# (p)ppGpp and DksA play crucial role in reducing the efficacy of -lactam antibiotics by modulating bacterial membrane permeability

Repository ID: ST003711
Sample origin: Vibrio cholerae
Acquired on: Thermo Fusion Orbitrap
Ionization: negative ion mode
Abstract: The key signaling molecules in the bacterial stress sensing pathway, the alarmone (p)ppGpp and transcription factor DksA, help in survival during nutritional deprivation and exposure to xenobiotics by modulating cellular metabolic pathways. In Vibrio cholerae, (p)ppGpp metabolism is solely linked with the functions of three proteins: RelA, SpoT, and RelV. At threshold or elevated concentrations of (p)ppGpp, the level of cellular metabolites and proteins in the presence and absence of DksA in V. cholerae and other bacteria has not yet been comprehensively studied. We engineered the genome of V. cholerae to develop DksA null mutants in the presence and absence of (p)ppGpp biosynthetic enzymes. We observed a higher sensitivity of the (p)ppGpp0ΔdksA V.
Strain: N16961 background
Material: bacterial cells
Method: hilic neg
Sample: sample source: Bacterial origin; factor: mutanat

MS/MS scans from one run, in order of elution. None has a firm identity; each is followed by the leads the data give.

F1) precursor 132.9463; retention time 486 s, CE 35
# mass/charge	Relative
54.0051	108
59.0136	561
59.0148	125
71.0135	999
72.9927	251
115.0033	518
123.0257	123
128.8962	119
No annotation. The spectrum may be mixed.

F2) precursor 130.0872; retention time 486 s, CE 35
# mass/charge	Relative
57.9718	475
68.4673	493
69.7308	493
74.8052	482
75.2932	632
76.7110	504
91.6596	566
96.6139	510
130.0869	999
Best ion formula, uncertain: C6H12NO2-. A better scan would help confirm this. Much of the strong signal is not assigned to this ion.

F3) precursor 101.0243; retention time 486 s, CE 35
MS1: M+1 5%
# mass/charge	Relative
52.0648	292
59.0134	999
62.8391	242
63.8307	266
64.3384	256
Ion formula C4H5O3-; adduct and structure open. A better scan would help confirm this.

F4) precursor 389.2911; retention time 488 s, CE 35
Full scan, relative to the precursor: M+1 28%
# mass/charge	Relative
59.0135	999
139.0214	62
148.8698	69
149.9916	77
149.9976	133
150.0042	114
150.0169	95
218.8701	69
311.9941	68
Ion formula C21H41O6-; adduct and structure open. A better scan would help confirm this. (p = 0.91).
Peaks:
- 59.0135 C2H3O2-

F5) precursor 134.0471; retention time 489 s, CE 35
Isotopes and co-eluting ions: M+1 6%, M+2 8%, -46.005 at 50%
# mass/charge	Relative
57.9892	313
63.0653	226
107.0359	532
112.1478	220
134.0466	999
Ion formula C5H4N5-; adduct and structure open.

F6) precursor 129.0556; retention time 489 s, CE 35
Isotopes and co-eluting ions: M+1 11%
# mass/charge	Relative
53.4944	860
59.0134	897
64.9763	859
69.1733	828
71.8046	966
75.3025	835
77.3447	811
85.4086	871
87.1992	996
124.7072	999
Ion formula C6H9O3-; adduct and structure open. A better scan would help confirm this. Much of the strong signal is not assigned to this ion.

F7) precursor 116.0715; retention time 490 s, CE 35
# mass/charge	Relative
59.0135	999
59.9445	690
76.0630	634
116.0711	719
C5H10NO2-; most likely C5H11NO2 as [M-H]-. No structure assigned.

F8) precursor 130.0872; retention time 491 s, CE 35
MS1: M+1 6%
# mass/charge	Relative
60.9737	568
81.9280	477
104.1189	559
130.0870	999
Best ion formula, uncertain: C6H12NO2-. Much of the strong signal is not assigned to this ion.

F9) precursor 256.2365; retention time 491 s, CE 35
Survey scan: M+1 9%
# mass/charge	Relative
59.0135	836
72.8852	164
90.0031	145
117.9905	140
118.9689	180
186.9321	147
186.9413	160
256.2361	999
Ion formula C16H31O2-; adduct and structure open. The selected precursor is its M+1 isotope peak.

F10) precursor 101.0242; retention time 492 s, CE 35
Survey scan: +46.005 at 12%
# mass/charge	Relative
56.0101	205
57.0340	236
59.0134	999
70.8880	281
C4H5O3-; most likely C4H6O3 as [M-H]-. No structure assigned. (p = 0.80).
Candidates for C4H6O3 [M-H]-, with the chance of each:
- 3,3-dihydroxycyclobutan-1-one, O=C1CC(O)(O)C1 4%
- Acetic anhydride, CC(=O)OC(C)=O 4%
- 4-methylideneoxetane-2,2-diol, C=C1CC(O)(O)O1 3%
- not listed 89%
Peaks:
- 57.0340 C3H5O- loss of CO2
- 59.0134 C2H3O2- loss of C2H2O

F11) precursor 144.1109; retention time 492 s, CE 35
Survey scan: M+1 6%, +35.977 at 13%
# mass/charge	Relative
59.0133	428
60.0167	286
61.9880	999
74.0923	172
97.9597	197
Ion formula C8H15O2-; adduct and structure open. The selected precursor is its M+1 isotope peak.

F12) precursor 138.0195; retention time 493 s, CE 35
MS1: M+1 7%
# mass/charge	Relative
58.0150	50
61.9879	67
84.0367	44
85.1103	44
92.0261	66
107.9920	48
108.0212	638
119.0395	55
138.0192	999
Ion formula C6H4NO3-; adduct and structure open.

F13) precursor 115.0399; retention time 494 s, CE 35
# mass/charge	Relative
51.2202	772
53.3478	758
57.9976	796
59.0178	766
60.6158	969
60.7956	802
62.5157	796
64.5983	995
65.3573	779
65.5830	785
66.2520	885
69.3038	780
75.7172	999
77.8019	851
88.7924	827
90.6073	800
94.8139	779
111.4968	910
Ion formula C5H7O3-; adduct and structure open. A better scan would help confirm this. Much of the strong signal is not assigned to this ion. The spectrum may be mixed.

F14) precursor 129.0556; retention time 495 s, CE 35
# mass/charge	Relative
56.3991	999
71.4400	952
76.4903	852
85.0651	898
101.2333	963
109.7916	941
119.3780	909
Ion formula C6H9O3-; adduct and structure open. A better scan would help confirm this. Much of the strong signal is not assigned to this ion.

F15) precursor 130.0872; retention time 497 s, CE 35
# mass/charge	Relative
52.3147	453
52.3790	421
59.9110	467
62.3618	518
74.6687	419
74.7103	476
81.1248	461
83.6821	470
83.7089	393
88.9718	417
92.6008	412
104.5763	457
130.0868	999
Best ion formula, uncertain: C6H12NO2-. A better scan would help confirm this. Much of the strong signal is not assigned to this ion.

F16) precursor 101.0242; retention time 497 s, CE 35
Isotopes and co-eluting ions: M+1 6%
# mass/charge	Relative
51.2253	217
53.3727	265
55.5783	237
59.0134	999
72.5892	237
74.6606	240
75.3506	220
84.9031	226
Ion formula C4H5O3-; adduct and structure open. A better scan would help confirm this. Much of the strong signal is not assigned to this ion.
